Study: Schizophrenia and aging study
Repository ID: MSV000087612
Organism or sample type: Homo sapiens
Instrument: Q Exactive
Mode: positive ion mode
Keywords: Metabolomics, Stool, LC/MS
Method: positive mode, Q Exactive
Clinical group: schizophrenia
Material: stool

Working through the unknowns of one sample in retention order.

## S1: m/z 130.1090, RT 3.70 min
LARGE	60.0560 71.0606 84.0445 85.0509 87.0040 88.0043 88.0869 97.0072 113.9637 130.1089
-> Ion C4H12N5+, likely [M+H]+ of C4H11N5; structure open. Much of the strong signal is not assigned to this ion.

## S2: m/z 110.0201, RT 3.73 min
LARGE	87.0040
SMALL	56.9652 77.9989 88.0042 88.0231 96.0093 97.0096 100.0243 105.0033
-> Likely magnesium adduct ion: MgC2H4N3O+. Estimated probability 0.91.

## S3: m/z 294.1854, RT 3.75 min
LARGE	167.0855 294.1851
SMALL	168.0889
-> Best ion formula, uncertain: C20H24NO+. A better scan would help confirm this. Estimated probability 0.56.
Peak formulas, by exact mass: 167.0855: C13H11+ | 294.1851: precursor

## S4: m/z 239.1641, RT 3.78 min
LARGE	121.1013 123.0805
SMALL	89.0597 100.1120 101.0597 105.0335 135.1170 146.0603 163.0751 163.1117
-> Ion C14H23O3+, likely [M+H]+ of C14H22O3; structure open. Estimated probability 0.82.
Peak formulas, by exact mass: 101.0597: C5H9O2+ | 105.0335: C7H5O+ | 121.1013: C9H13+ | 123.0805: C8H11O+ | 135.1170: C10H15+ | 163.1117: C11H15O+

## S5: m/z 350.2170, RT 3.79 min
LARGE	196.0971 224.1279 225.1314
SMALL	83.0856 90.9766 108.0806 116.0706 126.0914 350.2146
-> Best ion formula, uncertain: C16H32NO7+. The call may need more than this one scan. Much of the strong signal is not assigned to this ion.

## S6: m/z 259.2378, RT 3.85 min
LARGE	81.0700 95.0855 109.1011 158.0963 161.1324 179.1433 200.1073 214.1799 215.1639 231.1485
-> Precursor loses C2H7N to 214.1799. Small ions: 109.1011 C8H13+, 95.0855 C7H11+, 81.0700 C6H9+.

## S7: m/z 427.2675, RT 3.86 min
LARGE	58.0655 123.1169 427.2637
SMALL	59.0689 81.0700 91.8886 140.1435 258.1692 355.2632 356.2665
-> Small ions: 140.1435 C9H18N+, 123.1169 C9H15+, 81.0700 C6H9+, 58.0655 C3H8N+.

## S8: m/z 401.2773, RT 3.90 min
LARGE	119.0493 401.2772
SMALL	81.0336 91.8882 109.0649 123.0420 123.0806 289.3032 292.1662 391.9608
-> Ion C22H38N2NaO3+, likely [M+Na]+ of C22H38N2O3; structure open. Another ion of the same compound would help confirm this. Estimated probability 0.84.
Peak formulas, by exact mass: 81.0336: C5H5O+ | 109.0649: C7H9O+ | 119.0493: C8H7O+ | 123.0420: C5H8NaO2+ | 123.0806: C8H11O+ | 401.2772: precursor

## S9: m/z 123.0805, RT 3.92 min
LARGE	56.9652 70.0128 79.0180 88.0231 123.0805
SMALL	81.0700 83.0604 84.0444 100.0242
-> Ion C8H11O+, likely [M+H]+ of C8H10O; structure open.

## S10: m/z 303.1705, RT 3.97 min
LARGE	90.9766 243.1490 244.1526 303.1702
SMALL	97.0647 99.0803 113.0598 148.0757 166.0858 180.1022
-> Ion C17H23N2O3+, likely [M+H]+ of C17H22N2O3; structure open. Estimated probability 0.85.
Candidates for C17H22N2O3 [M+H]+, with the chance of each: CCC1=C(C)C(=O)NC1=Cc1[nH]c(C)c(CCC(=O)O)c1C (0.28) | other (0.72)
Peak formulas, by exact mass: 97.0647: C6H9O+ | 99.0803: C6H11O+ | 113.0598: C6H9O2+ | 148.0757: C9H10NO+ | 166.0858: C9H12NO2+ | 180.1022: C10H14NO2+ | 243.1490: C15H19N2O+ | 303.1702: precursor

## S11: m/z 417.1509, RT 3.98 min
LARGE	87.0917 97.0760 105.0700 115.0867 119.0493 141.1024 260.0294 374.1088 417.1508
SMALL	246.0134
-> Small ions: 141.1024 C7H13N2O+, 115.0867 C5H11N2O+, 105.0700 C8H9+, 97.0760 C5H9N2+, 87.0917 C4H11N2+. Candidate ion formulas, none certain: C18H21N6O6+, score 0.14.

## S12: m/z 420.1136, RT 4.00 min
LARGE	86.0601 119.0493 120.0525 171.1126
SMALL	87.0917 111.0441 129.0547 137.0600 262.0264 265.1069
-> Small ions: 171.1126 C8H15N2O2+, 129.0547 C6H9O3+, 86.0601 C4H8NO+.

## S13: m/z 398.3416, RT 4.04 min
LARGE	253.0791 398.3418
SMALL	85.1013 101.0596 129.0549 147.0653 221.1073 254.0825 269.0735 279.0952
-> Best ion formula, uncertain: C27H44NO+. Another ion of the same compound would help confirm this. Much of the strong signal is not assigned to this ion.

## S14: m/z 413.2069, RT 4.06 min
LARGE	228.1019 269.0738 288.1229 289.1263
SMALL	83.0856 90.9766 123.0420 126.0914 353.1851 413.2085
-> Ion C23H29N2O5+, likely [M+H]+ of C23H28N2O5; structure open. Estimated probability 0.81.
Peak formulas, by exact mass: 83.0856: C6H11+ | 126.0914: C7H12NO+ | 228.1019: C14H14NO2+ | 288.1229: C16H18NO4+ | 353.1851: C21H25N2O3+ | 413.2085: precursor

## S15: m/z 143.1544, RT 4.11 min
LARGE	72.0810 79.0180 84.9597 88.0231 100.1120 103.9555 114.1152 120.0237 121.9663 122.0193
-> Ion C8H19N2+, likely [M+H]+ of C8H18N2; structure open. Much of the strong signal is not assigned to this ion.
